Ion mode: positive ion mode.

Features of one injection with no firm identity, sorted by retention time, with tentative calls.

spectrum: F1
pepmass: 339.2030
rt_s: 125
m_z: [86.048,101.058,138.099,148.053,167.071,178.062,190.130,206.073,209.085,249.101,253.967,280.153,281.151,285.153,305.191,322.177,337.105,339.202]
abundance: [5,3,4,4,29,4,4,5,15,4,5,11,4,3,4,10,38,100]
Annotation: Neutral losses: NH3 to 322.177.

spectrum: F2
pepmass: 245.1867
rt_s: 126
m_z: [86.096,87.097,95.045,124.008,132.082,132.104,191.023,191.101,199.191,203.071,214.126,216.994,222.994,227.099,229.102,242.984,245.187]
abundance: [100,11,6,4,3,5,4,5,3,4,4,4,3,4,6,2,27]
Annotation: C12H25N2O3+; most likely C12H24N2O3 as [M+H]+. No structure assigned. Likely class: Carboxylic acids and derivatives. This scan alone may not settle the call.
Annotated peaks: 86.096 = C5H12N+ | 245.187 = C12H25N2O3+ precursor
Candidates for C12H24N2O3 [M+H]+, with the chance of each: Leucylleucine, CC(C)CC(N)C(=O)NC(CC(C)C)C(=O)O (0.12) | H-Leu-Ile-OH, CCC(C)C(NC(=O)C(N)CC(C)C)C(=O)O (0.11) | something else (0.77)

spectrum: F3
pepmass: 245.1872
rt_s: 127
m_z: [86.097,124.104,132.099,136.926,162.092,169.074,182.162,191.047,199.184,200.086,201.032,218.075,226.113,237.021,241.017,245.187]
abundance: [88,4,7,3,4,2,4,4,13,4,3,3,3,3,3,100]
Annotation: C12H25N2O3+; most likely C12H24N2O3 as [M+H]+. No structure assigned. Likely class: Carboxylic acids and derivatives. This scan alone may not settle the call.
Annotated peaks: 86.097 = C5H12N+ | 245.187 = C12H25N2O3+ precursor
